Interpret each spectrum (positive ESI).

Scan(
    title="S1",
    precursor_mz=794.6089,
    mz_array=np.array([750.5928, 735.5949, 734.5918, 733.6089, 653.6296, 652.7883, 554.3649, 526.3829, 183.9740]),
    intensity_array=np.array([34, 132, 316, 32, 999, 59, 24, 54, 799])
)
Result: Tentative composition C46H85NO7P+. This scan alone may not settle the call. Observed at 57.7 min.

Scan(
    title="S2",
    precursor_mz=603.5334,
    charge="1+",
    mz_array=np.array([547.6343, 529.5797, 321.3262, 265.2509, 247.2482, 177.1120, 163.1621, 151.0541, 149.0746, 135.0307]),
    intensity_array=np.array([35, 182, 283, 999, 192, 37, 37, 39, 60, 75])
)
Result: Composition C39H71O4+; not identified further. This scan alone may not settle the call. Observed at 56.4 min.

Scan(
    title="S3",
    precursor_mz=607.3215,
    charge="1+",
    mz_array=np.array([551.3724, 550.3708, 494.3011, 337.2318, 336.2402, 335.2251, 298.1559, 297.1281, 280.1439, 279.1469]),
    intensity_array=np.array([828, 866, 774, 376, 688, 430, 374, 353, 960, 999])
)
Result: Tentative composition C33H51O6P2+. The selected precursor is its M+2 isotope peak. Observed at 57.8 min.

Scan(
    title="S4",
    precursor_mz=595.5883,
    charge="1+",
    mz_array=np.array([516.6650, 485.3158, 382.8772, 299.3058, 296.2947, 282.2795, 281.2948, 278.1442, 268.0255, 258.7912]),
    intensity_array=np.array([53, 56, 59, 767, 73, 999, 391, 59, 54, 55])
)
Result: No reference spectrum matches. Ranked ion formulas (unconfirmed): C36H75N4O2+ 0.13. Observed at 57.3 min.

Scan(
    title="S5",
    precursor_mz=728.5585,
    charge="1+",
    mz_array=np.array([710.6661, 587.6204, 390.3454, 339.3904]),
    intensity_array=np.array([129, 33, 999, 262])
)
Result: Tentative composition C41H79NO7P+. This scan alone may not settle the call. Observed at 57.9 min.

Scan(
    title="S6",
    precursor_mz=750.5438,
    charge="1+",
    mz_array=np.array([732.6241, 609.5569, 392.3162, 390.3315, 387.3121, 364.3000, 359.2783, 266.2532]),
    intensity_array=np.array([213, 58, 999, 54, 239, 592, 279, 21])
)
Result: Tentative composition C43H77NO7P+. This scan alone may not settle the call. Confidence 0.70. Observed at 56.7 min.

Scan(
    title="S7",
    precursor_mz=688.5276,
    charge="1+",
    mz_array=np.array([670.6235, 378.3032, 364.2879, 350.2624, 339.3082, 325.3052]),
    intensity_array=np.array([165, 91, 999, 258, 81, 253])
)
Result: Ion C38H75NO7P+, likely [M+H]+ of C38H74NO7P; structure open. Class: Glycerophospholipids. This scan alone may not settle the call. Confidence 0.93. Observed at 56.5 min.

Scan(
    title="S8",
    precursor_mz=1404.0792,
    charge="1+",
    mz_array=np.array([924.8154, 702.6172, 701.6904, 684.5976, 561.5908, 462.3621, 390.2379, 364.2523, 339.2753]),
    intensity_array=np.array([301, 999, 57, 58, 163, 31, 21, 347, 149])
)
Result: Composition C78H153N2O14P2+; not identified further. Another ion of the same compound would help confirm this. Much of the strong signal is not assigned to this ion. Observed at 57.7 min.

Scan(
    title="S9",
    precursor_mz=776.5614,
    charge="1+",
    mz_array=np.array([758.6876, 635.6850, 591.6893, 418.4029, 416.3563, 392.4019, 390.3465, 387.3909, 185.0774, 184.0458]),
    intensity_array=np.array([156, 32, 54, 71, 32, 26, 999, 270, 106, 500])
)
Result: Tentative composition C45H79NO7P+. This scan alone may not settle the call. Observed at 57.0 min.

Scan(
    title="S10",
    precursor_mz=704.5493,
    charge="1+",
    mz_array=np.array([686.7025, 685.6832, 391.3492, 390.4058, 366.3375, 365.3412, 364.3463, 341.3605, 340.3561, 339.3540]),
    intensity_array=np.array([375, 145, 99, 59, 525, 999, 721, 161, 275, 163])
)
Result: Tentative composition C39H77NO7P+. The selected precursor is its M+2 isotope peak. Observed at 57.7 min.

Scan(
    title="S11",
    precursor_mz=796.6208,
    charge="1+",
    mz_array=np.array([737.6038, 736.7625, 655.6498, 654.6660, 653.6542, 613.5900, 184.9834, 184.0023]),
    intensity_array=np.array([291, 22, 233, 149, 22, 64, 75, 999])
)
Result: Tentative composition C46H87NO7P+. This scan alone may not settle the call. Confidence 0.71. Observed at 56.8 min.

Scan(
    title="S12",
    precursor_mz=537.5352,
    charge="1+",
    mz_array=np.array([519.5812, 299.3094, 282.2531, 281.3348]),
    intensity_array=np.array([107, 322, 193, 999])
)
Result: Composition C34H69N2O2+; not identified further. This scan alone may not settle the call. Much of the strong signal is not assigned to this ion. Observed at 57.3 min.

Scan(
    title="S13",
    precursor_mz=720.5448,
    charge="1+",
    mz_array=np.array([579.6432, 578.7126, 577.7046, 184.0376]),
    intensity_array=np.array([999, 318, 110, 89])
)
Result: Tentative composition C39H77NO8P+. The selected precursor is its M+2 isotope peak. Observed at 56.1 min.

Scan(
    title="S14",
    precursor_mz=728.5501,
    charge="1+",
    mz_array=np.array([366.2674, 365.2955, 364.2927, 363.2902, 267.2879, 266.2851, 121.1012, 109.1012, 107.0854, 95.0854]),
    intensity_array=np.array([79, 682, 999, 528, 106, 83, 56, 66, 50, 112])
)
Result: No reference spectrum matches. No confident formula. By mass alone: 121.1012 C9H13+, 109.1012 C8H13+, 107.0854 C8H11+, 95.0854 C7H11+. Observed at 56.6 min.

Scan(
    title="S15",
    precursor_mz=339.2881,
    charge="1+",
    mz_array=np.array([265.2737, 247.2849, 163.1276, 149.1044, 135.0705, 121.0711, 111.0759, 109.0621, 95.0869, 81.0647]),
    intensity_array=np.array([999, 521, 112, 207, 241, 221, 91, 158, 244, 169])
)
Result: Composition C21H39O3+; not identified further. This scan alone may not settle the call. Observed at 57.9 min.

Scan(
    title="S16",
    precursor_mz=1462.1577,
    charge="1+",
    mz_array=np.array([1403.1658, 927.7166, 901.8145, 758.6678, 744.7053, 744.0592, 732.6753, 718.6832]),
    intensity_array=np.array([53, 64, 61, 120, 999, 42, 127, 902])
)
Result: Tentative composition C80H164N2NaO14P2+. Another ion of the same compound would help confirm this. Much of the strong signal is not assigned to this ion. Observed at 57.4 min.

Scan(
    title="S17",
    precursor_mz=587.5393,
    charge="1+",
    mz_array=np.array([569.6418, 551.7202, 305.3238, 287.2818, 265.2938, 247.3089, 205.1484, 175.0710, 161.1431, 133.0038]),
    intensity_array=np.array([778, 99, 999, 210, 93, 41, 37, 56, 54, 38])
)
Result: Tentative composition C39H71O3+. This scan alone may not settle the call. Much of the strong signal is not assigned to this ion. Observed at 58.1 min.

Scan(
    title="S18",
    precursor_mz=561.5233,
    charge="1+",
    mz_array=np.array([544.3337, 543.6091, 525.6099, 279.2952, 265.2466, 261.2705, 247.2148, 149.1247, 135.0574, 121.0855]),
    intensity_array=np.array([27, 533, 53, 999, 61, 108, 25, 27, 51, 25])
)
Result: Tentative composition C37H69O3+. This scan alone may not settle the call. Much of the strong signal is not assigned to this ion. Observed at 57.7 min.

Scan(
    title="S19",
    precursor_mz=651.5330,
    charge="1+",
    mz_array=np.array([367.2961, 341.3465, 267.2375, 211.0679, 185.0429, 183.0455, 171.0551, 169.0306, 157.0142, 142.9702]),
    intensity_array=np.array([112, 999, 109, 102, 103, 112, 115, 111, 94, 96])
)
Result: Composition C43H71O4+; not identified further. This scan alone may not settle the call. Much of the strong signal is not assigned to this ion. Observed at 56.3 min.

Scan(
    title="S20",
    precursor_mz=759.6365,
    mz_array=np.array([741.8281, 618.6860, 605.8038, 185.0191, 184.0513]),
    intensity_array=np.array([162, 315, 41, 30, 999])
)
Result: Probably PE-Cer 41:1;O2, C43H87N2O6P, as [M+H]+. Confidence 0.72. Observed at 58.1 min.

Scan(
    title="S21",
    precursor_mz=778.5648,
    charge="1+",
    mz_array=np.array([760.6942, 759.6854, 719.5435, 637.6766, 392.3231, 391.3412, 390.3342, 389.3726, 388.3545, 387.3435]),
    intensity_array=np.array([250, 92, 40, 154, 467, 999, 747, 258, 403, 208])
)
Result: Tentative composition C45H79NO7P+. The selected precursor is its M+2 isotope peak. Observed at 56.1 min.

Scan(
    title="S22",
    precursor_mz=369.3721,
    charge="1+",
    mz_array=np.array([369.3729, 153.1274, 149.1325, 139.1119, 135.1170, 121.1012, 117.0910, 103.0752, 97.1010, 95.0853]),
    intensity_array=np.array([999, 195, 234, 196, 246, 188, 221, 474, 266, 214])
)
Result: Tentative composition C24H49O2+. Class: Fatty Acyls. Confidence 0.89. Observed at 58.0 min.

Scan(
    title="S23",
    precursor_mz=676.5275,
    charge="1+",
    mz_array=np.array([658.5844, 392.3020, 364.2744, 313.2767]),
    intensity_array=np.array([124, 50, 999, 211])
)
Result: Lipid PE O-32:1 (C37H74NO7P, [M+H]+); chains and positions are not fixed. This scan alone may not settle the call. Confidence 0.90. Observed at 57.5 min.

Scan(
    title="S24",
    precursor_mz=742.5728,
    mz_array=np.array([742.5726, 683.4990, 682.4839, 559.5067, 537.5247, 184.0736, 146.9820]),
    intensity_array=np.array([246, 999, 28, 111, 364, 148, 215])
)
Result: Peaks explained: 683.4990 C37H73NaO7P+, 537.5247 C35H69O3+, 146.9820 C2H5NaO4P+. Tentative composition C40H82NNaO7P+. Class: Glycerophospholipids. Confidence 0.71. Observed at 57.6 min.

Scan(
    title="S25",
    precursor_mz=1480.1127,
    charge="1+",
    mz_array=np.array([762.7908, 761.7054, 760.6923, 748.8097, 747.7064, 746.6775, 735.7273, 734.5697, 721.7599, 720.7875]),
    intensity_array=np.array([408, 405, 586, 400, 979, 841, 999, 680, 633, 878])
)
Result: Tentative composition C84H157N2O14P2+. Another ion of the same compound would help confirm this. Much of the strong signal is not assigned to this ion. Observed at 58.2 min.

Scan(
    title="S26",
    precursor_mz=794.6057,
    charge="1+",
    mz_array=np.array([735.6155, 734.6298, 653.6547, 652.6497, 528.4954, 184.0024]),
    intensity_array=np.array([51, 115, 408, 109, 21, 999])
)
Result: A weak lead: PC 38:3, C46H86NO8P, [M+H-H2O]+. This scan alone may not settle the call. Confidence 0.67. Observed at 56.6 min.

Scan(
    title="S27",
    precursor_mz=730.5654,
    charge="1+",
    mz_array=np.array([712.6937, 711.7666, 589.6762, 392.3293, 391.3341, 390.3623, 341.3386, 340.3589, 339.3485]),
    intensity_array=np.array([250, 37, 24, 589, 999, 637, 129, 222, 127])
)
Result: A weak lead: PE O-36:3, C41H78NO7P, [M+H]+. The selected precursor is its M+2 isotope peak. Confidence 0.55. Observed at 58.1 min.

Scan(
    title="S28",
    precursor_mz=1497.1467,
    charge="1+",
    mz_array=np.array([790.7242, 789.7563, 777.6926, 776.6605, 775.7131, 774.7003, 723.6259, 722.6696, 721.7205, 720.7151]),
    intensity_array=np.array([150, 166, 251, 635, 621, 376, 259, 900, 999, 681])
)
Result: Tentative composition C82H164NO17P2+. Much of the strong signal is not assigned to this ion. Observed at 57.5 min.

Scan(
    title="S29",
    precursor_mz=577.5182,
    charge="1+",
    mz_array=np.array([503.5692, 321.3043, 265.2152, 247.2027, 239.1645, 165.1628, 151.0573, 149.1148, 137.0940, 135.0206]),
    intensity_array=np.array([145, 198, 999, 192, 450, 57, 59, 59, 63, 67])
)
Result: Main product ions: 265.2152 C17H29O2+, 239.1645 C14H23O3+. Tentative composition C37H69O4+. Confidence 0.80. Observed at 56.0 min.

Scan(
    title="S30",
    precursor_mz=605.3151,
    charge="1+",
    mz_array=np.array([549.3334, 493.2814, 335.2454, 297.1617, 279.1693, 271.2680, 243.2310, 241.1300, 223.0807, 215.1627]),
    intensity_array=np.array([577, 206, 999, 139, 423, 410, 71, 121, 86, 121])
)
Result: Composition C33H51O6P2+; not identified further. This scan alone may not settle the call. Observed at 57.7 min.

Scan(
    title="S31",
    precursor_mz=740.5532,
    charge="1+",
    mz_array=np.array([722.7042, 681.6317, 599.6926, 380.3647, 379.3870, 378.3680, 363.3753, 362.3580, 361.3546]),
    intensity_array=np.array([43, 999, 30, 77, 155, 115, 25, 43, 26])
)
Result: Composition C40H80NNaO7P+; not identified further. This scan alone may not settle the call. Much of the strong signal is not assigned to this ion. Observed at 57.1 min.

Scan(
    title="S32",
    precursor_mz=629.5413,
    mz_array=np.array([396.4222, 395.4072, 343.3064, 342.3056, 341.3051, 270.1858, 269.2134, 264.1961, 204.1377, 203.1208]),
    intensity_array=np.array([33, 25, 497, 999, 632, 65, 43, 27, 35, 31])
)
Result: Tentative composition C41H71O4+. The selected precursor is its M+2 isotope peak. Observed at 56.9 min.

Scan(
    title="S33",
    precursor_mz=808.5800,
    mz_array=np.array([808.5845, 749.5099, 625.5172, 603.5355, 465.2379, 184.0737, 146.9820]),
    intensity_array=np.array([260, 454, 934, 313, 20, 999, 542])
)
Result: Tentative composition C44H84NNaO8P+. Class: Glycerophospholipids. This scan alone may not settle the call. Confidence 0.71. Observed at 57.0 min.

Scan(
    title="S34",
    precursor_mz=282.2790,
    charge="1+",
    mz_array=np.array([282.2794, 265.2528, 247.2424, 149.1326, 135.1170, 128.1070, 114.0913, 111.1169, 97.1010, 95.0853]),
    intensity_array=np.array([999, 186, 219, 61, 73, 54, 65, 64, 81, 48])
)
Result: Peaks explained: 265.2528 C18H33O+, 247.2424 C18H31+. A weak lead: FA 18:1 amide, C18H35NO, [M+H]+. Confidence 0.61. Observed at 57.5 min.

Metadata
Species: Homo sapiens
Acquired on: LTQ Orbitrap Velos
Treatment: MERS-CoV delta4b mutant infection
Material: Calu-3 2B4 cells
Method: lipidomics, positive mode
Time: 7 hours
Study: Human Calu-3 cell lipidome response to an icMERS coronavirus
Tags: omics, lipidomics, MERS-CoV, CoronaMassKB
